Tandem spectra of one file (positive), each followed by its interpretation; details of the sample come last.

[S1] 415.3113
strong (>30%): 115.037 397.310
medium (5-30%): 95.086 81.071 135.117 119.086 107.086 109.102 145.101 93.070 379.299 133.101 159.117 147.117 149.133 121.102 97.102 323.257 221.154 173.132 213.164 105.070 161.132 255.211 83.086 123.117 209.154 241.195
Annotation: By mass alone: 173.132 C13H17+, 161.132 C12H17+, 159.117 C12H15+, 149.133 C11H17+, 147.117 C11H15+, 145.101 C11H13+, 135.117 C10H15+, 133.101 C10H13+, 123.117 C9H15+, 121.102 C9H13+, 119.086 C9H11+, 109.102 C8H13+, 107.086 C8H11+, 105.070 C8H9+, 97.102 C7H13+, 95.086 C7H11+, 93.070 C7H9+, 83.086 C6H11+, 81.071 C6H9+. RT 9.3 min.

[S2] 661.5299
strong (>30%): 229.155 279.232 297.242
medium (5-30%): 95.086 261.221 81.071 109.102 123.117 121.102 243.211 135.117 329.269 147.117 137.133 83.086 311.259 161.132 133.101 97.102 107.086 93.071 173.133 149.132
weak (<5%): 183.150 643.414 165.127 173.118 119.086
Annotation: By mass alone: 173.133 C13H17+, 161.132 C12H17+, 149.132 C11H17+, 147.117 C11H15+, 137.133 C10H17+, 135.117 C10H15+, 133.101 C10H13+, 123.117 C9H15+, 121.102 C9H13+, 109.102 C8H13+, 107.086 C8H11+, 97.102 C7H13+, 95.086 C7H11+, 93.071 C7H9+, 83.086 C6H11+, 81.071 C6H9+. Formula candidates: C36H74N2O6P+ 0.31; C43H69N2O3+ 0.11. RT 9.4 min.

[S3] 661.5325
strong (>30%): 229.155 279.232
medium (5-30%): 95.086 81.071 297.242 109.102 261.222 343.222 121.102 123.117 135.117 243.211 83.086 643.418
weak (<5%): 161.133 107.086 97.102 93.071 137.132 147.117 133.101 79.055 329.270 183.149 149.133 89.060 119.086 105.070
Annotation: By mass alone: 135.117 C10H15+, 123.117 C9H15+, 121.102 C9H13+, 109.102 C8H13+, 95.086 C7H11+, 83.086 C6H11+, 81.071 C6H9+. RT 9.4 min.

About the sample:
Species: Mus musculus
Mass spectrometer: Q Exactive
Preparation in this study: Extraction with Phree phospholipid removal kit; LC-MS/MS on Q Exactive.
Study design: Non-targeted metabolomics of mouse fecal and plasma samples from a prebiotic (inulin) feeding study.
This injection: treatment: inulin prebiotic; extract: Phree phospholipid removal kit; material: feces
Dataset: Plasma and Fecal Samples
Repository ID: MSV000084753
